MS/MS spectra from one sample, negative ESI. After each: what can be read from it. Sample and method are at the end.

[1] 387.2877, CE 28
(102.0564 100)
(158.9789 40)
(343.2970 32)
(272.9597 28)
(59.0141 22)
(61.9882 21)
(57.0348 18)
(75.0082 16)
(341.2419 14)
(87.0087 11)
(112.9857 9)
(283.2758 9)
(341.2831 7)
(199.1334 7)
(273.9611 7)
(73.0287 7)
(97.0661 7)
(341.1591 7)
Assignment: Mass differences fit CO2 to 343.2970. Small ions: 102.0564 C4H8NO2-, 97.0661 C6H9O-, 87.0087 C3H3O3-, 75.0082 C2H3O3-, 59.0141 C2H3O2-, 57.0348 C3H5O-. No confident formula. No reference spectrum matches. RT 2.0 min.

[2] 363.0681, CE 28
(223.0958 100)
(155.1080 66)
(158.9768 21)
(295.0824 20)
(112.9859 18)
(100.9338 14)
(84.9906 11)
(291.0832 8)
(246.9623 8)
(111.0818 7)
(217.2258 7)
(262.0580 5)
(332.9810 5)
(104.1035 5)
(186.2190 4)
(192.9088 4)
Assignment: Small ions: 155.1080 C9H15O2-, 111.0818 C7H11O-. No confident formula. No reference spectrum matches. RT 1.3 min.

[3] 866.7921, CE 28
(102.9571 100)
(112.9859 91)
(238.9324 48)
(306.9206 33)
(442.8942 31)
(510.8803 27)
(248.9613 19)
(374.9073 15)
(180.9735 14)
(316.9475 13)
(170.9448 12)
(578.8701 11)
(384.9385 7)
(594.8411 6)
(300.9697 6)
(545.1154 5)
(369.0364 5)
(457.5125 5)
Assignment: Likely salt cluster ion: C12H12O24ClNa11K-. Estimated probability 0.78. RT 1.3 min.

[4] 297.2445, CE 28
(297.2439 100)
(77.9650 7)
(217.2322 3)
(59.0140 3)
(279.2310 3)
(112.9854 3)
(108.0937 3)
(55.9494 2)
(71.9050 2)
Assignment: Ion formula probably C18H33O3-. The spectrum may be mixed. RT 1.2 min.

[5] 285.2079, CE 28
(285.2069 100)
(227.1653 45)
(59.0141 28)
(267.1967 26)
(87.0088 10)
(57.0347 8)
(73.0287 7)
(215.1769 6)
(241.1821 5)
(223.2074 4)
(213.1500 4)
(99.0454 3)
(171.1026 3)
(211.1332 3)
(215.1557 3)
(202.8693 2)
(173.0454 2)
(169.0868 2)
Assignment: Mass differences fit H2O to 267.1967. Tentative formulas, best first: C16H29O4- 0.96. If C16H29O4-: main product ions: 267.1967 C16H27O3-, 241.1821 C14H25O3-, 227.1653 C13H23O3-, 223.2074 C15H27O-, 213.1500 C12H21O3-, 171.1026 C9H15O3-, 169.0868 C9H13O3-, 99.0454 C5H7O2-, 87.0088 C3H3O3-, 73.0287 C3H5O2-, 59.0141 C2H3O2-, 57.0347 C3H5O-. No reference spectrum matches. The spectrum may be mixed. RT 2.0 min.

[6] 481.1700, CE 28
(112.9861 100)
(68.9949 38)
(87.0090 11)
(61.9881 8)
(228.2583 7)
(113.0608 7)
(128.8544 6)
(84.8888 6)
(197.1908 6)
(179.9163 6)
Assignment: Small ions: 113.0608 C6H9O2-, 87.0090 C3H3O3-. No confident formula. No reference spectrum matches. The spectrum may be mixed. RT 2.7 min.

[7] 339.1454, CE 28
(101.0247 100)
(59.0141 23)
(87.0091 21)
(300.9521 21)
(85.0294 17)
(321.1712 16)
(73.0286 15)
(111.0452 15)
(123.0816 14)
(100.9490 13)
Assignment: Ion formula probably C17H23O7-. Estimated probability 0.83. The spectrum may be mixed. RT 0.4 min.
Assigned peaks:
  m/z 59.0141 C2H3O2-
  m/z 85.0294 C4H5O2-
  m/z 87.0091 C3H3O3-
  m/z 101.0247 C4H5O3-
  m/z 111.0452 C6H7O2-
  m/z 123.0816 C8H11O-

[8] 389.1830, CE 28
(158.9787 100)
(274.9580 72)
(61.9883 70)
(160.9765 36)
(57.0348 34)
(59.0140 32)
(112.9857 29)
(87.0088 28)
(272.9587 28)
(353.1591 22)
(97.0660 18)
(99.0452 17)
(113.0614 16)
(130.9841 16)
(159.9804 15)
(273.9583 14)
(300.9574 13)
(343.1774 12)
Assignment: Small ions: 113.0614 C6H9O2-, 99.0452 C5H7O2-, 97.0660 C6H9O-, 87.0088 C3H3O3-, 59.0140 C2H3O2-, 57.0348 C3H5O-. No confident formula. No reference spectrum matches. The spectrum may be mixed. RT 1.9 min.

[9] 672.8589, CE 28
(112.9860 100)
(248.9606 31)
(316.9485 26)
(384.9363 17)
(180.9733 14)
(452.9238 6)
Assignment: Reads as inorganic or metal-containing ion. Estimated probability 0.80. RT 1.3 min.

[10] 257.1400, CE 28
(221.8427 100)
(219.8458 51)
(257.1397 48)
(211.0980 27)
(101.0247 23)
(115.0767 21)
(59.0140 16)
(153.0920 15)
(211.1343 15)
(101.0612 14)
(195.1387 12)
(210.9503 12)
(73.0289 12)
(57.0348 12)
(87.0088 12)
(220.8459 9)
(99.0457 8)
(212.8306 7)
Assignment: Ion formula C13H21O5-; adduct and structure open. Estimated probability 0.99. The spectrum may be mixed. RT 1.9 min.
Assigned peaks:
  m/z 57.0348 C3H5O-
  m/z 59.0140 C2H3O2-
  m/z 73.0289 C3H5O2-
  m/z 87.0088 C3H3O3-
  m/z 99.0457 C5H7O2-
  m/z 101.0247 C4H5O3-
  m/z 101.0612 C5H9O2-
  m/z 115.0767 C6H11O2-
  m/z 153.0920 C9H13O2-
  m/z 195.1387 C12H19O2-
  m/z 211.0980 C11H15O4-
  m/z 211.1343 C12H19O3-
  m/z 257.1397 C13H21O5- (precursor)

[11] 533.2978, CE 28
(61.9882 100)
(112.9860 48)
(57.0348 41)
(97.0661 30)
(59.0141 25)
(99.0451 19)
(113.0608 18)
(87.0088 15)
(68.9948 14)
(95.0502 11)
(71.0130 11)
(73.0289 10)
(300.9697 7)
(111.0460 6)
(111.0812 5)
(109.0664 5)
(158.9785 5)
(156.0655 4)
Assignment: Small ions: 113.0608 C6H9O2-, 111.0460 C6H7O2-, 109.0664 C7H9O-, 99.0451 C5H7O2-, 97.0661 C6H9O-, 95.0502 C6H7O-, 87.0088 C3H3O3-, 59.0141 C2H3O2-, 57.0348 C3H5O-. No confident formula. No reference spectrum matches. The spectrum may be mixed. RT 2.0 min.

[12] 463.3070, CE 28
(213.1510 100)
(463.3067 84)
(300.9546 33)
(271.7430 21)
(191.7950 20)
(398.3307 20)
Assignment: Ion formula probably C27H43O6-. This ion alone may not settle the call. The spectrum may be mixed. RT 0.1 min.

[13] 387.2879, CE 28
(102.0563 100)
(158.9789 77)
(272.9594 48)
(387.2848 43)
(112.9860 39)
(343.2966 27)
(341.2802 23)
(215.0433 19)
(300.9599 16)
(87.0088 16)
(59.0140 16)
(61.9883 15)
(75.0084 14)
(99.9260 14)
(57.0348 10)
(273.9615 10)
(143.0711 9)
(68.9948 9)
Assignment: Small ions: 102.0563 C4H8NO2-, 87.0088 C3H3O3-, 75.0084 C2H3O3-, 59.0140 C2H3O2-, 57.0348 C3H5O-. No confident formula. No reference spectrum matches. RT 2.4 min.

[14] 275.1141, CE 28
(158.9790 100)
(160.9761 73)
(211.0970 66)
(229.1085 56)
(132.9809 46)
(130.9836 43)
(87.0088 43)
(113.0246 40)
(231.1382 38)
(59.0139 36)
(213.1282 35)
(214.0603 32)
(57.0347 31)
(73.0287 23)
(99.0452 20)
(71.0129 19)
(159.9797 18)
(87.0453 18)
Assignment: Ion formula C12H19O7-; adduct and structure open. This ion alone may not settle the call. RT 1.7 min.

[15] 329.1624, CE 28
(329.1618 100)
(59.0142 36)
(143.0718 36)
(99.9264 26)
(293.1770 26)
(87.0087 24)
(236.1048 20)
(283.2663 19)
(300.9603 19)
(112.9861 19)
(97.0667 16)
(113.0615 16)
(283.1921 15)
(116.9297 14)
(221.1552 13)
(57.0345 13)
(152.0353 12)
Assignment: Ion formula probably C16H25O7-. A better scan would help confirm this. Estimated probability 0.72. The spectrum may be mixed. RT 2.1 min.
Assigned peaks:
  m/z 57.0345 C3H5O-
  m/z 59.0142 C2H3O2-
  m/z 87.0087 C3H3O3-
  m/z 97.0667 C6H9O-
  m/z 113.0615 C6H9O2-
  m/z 143.0718 C7H11O3-
  m/z 221.1552 C14H21O2-
  m/z 236.1048 C13H16O4-•
  m/z 329.1618 C16H25O7- (precursor)

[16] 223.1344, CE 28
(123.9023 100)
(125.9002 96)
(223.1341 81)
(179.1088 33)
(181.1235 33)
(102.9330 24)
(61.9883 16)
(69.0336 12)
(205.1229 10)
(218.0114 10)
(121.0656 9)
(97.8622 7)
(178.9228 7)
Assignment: Ion formula C13H19O3-; adduct and structure open. Much of the strong signal is not assigned to this ion. The spectrum may be mixed. RT 0.8 min.

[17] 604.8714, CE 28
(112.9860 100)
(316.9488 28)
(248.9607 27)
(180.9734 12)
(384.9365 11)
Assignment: Reads as inorganic or metal-containing ion. Estimated probability 0.80. RT 1.3 min.

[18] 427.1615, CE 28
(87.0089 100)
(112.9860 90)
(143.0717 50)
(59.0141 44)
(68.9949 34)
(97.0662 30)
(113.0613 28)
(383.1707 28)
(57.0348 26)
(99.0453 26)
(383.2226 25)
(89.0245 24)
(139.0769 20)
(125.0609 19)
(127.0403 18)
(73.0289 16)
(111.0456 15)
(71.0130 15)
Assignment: Ion formula probably C20H27O10-. Estimated probability 0.82. The spectrum may be mixed. RT 1.5 min.
Assigned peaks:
  m/z 57.0348 C3H5O-
  m/z 59.0141 C2H3O2-
  m/z 71.0130 C3H3O2-
  m/z 73.0289 C3H5O2-
  m/z 87.0089 C3H3O3-
  m/z 89.0245 C3H5O3-
  m/z 97.0662 C6H9O-
  m/z 99.0453 C5H7O2-
  m/z 111.0456 C6H7O2-
  m/z 113.0613 C6H9O2-
  m/z 125.0609 C7H9O2-
  m/z 127.0403 C6H7O3-
  m/z 139.0769 C8H11O2-
  m/z 143.0717 C7H11O3-
  m/z 383.1707 C19H27O8-

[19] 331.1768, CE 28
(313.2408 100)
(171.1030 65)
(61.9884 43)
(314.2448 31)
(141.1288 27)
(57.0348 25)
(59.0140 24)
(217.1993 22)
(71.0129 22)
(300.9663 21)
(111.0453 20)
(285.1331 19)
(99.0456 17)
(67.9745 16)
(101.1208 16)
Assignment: Small ions: 171.1030 C9H15O3-, 141.1288 C9H17O-, 111.0453 C6H7O2-, 99.0456 C5H7O2-, 59.0140 C2H3O2-, 57.0348 C3H5O-. No confident formula. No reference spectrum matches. The spectrum may be mixed. RT 0.3 min.

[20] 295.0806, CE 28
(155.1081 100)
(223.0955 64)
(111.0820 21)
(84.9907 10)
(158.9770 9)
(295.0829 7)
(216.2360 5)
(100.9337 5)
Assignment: C12H16NaO7-; most likely C11H16O5 as [M-H+HCOONa]-. No structure assigned. This ion alone may not settle the call. Estimated probability 0.89. RT 1.3 min.
Assigned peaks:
  m/z 84.9907 CH2NaO3-
  m/z 111.0820 C7H11O-
  m/z 155.1081 C9H15O2-
  m/z 223.0955 C10H16NaO4-
  m/z 295.0829 C12H16NaO7- (precursor)

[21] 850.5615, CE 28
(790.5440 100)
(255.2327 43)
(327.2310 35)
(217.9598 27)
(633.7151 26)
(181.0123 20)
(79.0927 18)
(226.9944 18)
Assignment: Ion formula C47H81NO10P-; adduct and structure open. A better scan would help confirm this. RT 0.6 min.

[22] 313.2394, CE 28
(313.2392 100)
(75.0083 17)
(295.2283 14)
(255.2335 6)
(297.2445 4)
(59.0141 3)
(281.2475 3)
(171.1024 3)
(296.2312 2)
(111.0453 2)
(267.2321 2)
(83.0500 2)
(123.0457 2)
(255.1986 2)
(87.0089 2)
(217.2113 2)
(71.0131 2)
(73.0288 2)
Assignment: Ion formula probably C18H33O4-. Estimated probability 0.57. The spectrum may be mixed. RT 0.4 min.
Assigned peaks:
  m/z 59.0141 C2H3O2-
  m/z 71.0131 C3H3O2-
  m/z 73.0288 C3H5O2-
  m/z 75.0083 C2H3O3-
  m/z 83.0500 C5H7O-
  m/z 87.0089 C3H3O3-
  m/z 111.0453 C6H7O2-
  m/z 123.0457 C7H7O2-
  m/z 171.1024 C9H15O3-
  m/z 255.2335 C16H31O2-
  m/z 295.2283 C18H31O3-
  m/z 313.2392 C18H33O4- (precursor)

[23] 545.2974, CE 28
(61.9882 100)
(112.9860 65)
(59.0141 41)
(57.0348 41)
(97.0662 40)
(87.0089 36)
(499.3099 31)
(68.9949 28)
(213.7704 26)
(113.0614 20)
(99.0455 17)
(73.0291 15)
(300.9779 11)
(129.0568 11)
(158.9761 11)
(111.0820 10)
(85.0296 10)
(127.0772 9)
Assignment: Ion formula probably C27H45O11-. This ion alone may not settle the call. Much of the strong signal is not assigned to this ion. The spectrum may be mixed. RT 2.0 min.

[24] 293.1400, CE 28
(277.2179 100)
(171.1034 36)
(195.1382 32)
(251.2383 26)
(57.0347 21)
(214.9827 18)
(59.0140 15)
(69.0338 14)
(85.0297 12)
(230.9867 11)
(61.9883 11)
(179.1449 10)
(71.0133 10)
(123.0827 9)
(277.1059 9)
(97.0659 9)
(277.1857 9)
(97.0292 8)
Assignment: Ion formula probably C16H21O5-. Much of the strong signal is not assigned to this ion. The spectrum may be mixed. RT 0.5 min.

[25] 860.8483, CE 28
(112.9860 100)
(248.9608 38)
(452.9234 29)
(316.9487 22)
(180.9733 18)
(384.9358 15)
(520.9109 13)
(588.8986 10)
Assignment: Likely salt cluster ion: C13H9O22F6Na10-. Estimated probability 0.84. RT 1.4 min.

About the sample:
Organism: Mus musculus
Mass spectrometer: Thermo Q Exactive HF hybrid Orbitrap
Sample metadata: material: liver; medium: standard chow diet
Dataset: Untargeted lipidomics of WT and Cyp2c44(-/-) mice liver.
